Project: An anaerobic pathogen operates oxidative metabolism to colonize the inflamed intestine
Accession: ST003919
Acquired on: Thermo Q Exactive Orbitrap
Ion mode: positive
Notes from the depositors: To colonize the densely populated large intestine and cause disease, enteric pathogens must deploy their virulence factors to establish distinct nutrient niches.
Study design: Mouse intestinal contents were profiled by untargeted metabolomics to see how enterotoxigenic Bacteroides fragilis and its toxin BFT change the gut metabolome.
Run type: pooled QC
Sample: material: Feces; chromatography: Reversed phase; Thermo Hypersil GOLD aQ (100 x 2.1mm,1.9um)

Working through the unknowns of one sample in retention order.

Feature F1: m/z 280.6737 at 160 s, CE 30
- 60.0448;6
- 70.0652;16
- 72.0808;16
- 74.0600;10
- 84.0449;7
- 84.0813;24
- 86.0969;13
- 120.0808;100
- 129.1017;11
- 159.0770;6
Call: By mass alone: 74.0600 C3H8NO+, 72.0808 C4H10N+, 70.0652 C4H8N+, 60.0448 C2H6NO+. Commonly read as 70.0652 (proline immonium), though other structures fit. The spectrum may be mixed.

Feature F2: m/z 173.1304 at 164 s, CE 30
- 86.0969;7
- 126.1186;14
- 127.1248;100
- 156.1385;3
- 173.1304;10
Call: Losses from the precursor: CH2O2 to 127.1248. By mass alone: 86.0969 C5H12N+.

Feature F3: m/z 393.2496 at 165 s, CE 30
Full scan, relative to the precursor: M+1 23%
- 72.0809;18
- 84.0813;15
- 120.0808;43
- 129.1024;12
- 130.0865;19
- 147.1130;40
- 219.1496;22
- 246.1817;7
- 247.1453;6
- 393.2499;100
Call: Tentatively valylphenylalanyllysine, CC(C)C(N)C(=O)NC(Cc1ccccc1)C(=O)NC(CCCCN)C(=O)O or a related isomer (C20H32N4O4, [M+H]+).
Chance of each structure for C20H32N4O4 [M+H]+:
- valylphenylalanyllysine, CC(C)C(N)C(=O)NC(Cc1ccccc1)C(=O)NC(CCCCN)C(=O)O 66%
- something else 34%
Peaks:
- 393.2499 precursor
- 246.1817 C11H24N3O3+
- 219.1496 C13H19N2O+
- 147.1130 C6H15N2O2+
- 130.0865 C6H12NO2+
- 129.1024 C6H13N2O+
- 120.0808 C8H10N+
- 84.0813 C5H10N+
- 72.0809 C4H10N+
